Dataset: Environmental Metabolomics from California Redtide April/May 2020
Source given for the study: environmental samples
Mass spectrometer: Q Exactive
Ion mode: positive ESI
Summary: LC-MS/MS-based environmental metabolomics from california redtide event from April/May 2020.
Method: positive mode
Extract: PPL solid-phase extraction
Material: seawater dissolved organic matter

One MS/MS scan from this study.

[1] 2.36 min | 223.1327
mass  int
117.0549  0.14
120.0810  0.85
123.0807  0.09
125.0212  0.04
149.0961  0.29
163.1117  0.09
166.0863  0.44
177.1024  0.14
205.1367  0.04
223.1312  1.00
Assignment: Neutral losses: C2H4O2 to 163.1117. Low-mass fragments fit 117.0549 C5H9O3+.
